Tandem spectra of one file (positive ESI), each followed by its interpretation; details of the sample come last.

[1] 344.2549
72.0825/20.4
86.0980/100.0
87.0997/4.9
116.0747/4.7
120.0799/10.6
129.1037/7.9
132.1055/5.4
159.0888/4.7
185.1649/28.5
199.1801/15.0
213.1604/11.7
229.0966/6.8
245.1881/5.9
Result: [M+H]+ of C17H33N3O4; a weak lead is Leu-Ile-Val, CCC(C)C(NC(=O)C(N)CC(C)C)C(=O)NC(C(=O)O)C(C)C or something close to it. This scan alone may not settle the call. (p = 0.51). RT 193 s.
Peaks: 245.1881 C12H25N2O3+ (C5H9NO lost); 213.1604 C11H21N2O2+; 129.1037 C6H13N2O+; 86.0980 C5H12N+

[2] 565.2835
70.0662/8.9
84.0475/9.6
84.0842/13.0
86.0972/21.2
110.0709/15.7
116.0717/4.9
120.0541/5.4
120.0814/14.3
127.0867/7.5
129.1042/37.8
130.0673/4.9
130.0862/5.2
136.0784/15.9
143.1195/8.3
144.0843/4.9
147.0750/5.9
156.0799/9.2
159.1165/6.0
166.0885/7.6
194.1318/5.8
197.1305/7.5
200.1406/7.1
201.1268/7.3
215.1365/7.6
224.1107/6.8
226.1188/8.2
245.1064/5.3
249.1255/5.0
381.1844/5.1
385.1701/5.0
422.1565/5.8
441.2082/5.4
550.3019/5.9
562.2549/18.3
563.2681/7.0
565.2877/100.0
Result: By mass alone: 143.1195 C7H15N2O+, 120.0814 C8H10N+, 116.0717 C5H10NO2+, 86.0972 C5H12N+, 70.0662 C4H8N+. Possible markers: 120.0814 (phenylalanine immonium), 86.0972 (leucine or isoleucine immonium), 70.0662 (proline immonium). RT 195 s.

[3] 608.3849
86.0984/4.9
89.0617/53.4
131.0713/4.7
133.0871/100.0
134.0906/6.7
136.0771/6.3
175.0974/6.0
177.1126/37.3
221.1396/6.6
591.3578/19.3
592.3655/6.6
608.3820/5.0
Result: Likely HO-PEG13-OH, OCCOCCOCCOCCOCCOCCOCCOCCOCCOCCOCCOCCOCCO (C26H54O14, [M+NH4]+). Likely class: Organooxygen compounds. (p = 0.84). RT 206 s.
Structure candidates for C26H54O14 [M+NH4]+, most likely first: HO-PEG13-OH, OCCOCCOCCOCCOCCOCCOCCOCCOCCOCCOCCOCCOCCO 84%; not listed 16%
Peaks: 221.1396 C10H21O5+ (*CCOCCOCCOCCOCCO); 177.1126 C8H17O4+ (*CCOCCOCCOCCO); 175.0974 C8H15O4+; 133.0871 C6H13O3+ (*CCOCCOCCO); 131.0713 C6H11O3+

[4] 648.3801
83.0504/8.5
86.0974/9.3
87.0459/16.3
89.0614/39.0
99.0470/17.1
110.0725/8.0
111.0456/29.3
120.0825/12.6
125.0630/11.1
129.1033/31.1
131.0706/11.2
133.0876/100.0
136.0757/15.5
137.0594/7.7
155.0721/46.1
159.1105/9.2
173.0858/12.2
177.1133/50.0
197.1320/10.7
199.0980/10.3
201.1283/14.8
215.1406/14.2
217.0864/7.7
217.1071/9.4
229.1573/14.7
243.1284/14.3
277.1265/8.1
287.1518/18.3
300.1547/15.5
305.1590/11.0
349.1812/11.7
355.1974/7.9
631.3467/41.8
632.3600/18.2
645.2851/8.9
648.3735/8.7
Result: Likely formula C28H54O15 ([M+NH4]+, ion C28H58NO15+). This scan alone may not settle the call. (p = 0.85). RT 204 s.
Structure candidates for C28H54O15 [M+NH4]+, most likely first: O=C(O)CCCCC(=O)OCCOCCOCCOCCOCCOCCOCCOCCOCCOCCOCCO 10%; O=C(CCCCC(=O)OCCOCCOCCOCCOCCOCCO)OCCOCCOCCOCCOCCO (in silico) 4%; OCCOCCOCCOCCOCCOCCOC1COC2C(OCCOCCOCCOCCOCCO)COC12 (in silico) 4%; not listed 82%
Peaks: 355.1974 C15H31O9+; 349.1812 C23H25O3+; 300.1547 C22H20O+•; 287.1518 C14H23O6+; 243.1284 C15H17NO2+•; 217.0864 C13H13O3+; 201.1283 C14H17O+; 199.0980 C10H15O4+; 177.1133 C8H17O4+; 173.0858 C11H11NO+•; 155.0721 C8H11O3+; 133.0876 C6H13O3+; 131.0706 C6H11O3+; 111.0456 C6H7O2+; 83.0504 C5H7O+

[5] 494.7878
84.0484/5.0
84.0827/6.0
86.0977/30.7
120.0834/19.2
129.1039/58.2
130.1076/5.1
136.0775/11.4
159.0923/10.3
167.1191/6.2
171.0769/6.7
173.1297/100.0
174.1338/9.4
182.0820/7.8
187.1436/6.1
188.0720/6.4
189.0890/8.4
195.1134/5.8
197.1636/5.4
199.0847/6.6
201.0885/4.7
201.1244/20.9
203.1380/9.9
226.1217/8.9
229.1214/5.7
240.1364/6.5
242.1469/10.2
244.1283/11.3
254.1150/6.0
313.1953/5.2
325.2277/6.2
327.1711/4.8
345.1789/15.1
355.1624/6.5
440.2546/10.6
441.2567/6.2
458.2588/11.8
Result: By mass alone: 171.0769 C7H11N2O3+, 159.0923 C10H11N2+, 136.0775 C8H10NO+, 129.1039 C6H13N2O+, 86.0977 C5H12N+. Possible markers: 86.0977 (leucine or isoleucine immonium). RT 197 s.

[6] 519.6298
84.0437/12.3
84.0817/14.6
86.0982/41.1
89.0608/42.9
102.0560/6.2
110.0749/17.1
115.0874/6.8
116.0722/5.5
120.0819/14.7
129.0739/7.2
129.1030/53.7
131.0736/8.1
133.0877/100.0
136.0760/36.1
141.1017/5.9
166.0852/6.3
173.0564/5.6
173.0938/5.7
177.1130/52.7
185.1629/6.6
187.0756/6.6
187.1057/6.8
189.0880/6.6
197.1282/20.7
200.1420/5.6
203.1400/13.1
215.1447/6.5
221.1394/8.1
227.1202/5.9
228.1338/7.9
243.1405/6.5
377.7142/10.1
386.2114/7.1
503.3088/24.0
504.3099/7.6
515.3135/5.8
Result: By mass alone: 173.0564 C6H9N2O4+, 133.0877 C6H13O3+, 120.0819 C8H10N+, 116.0722 C5H10NO2+, 115.0874 C5H11N2O+, 102.0560 C4H8NO2+, 89.0608 C4H9O2+, 84.0817 C5H10N+. Possible markers: 133.0877 (polyethylene glycol unit), 89.0608 (polyethylene glycol unit). RT 193 s.

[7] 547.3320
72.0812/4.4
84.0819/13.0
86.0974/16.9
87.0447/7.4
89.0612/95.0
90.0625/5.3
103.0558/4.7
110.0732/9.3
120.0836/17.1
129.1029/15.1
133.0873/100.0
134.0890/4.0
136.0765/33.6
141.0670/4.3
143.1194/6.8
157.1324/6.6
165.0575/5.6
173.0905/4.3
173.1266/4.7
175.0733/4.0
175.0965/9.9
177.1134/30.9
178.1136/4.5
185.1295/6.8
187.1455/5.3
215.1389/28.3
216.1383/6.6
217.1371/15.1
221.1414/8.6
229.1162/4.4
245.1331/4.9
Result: By mass alone: 143.1194 C7H15N2O+, 133.0873 C6H13O3+, 89.0612 C4H9O2+, 87.0447 C4H7O2+, 86.0974 C5H12N+, 84.0819 C5H10N+. Possible markers: 133.0873 (polyethylene glycol unit), 89.0612 (polyethylene glycol unit), 86.0974 (leucine or isoleucine immonium). RT 200 s.

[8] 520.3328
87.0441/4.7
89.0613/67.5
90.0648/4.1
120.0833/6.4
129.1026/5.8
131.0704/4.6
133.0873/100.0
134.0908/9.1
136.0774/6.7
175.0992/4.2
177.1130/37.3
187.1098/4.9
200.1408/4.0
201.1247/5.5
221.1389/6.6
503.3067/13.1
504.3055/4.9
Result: Likely undecaethylene glycol, OCCOCCOCCOCCOCCOCCOCCOCCOCCOCCOCCO (C22H46O12, [M+NH4]+). This scan alone may not settle the call. (p = 0.76). RT 194 s.
Structure candidates for C22H46O12 [M+NH4]+, most likely first: undecaethylene glycol, OCCOCCOCCOCCOCCOCCOCCOCCOCCOCCOCCO 76%; CCOC(O)COCCOCCOCCOCCOCCOCCOCCOCCOCCO 6%; not listed 18%
Peaks: 504.3055 C21H46NO12+ (CH4 lost); 221.1389 C10H21O5+ (*CCOCCOCCOCCOCCO); 177.1130 C8H17O4+ (*CCOCCOCCOCCO); 133.0873 C6H13O3+ (*CCOCCOCCO); 131.0704 C6H11O3+; 89.0613 C4H9O2+ (*CCOCCO); 87.0441 C4H7O2+

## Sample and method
Organism or sample type: Homo sapiens
MS platform: maXis
Preparation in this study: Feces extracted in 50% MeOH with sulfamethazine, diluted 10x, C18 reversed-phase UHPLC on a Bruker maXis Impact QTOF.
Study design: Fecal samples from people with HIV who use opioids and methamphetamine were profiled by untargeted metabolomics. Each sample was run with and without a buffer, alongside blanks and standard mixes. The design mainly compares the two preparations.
Treatment: with buffer
Material: feces
Method: C18 RP-UHPLC, Bruker maXis Impact
Clinical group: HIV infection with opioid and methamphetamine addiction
Extract: 50% methanol
Data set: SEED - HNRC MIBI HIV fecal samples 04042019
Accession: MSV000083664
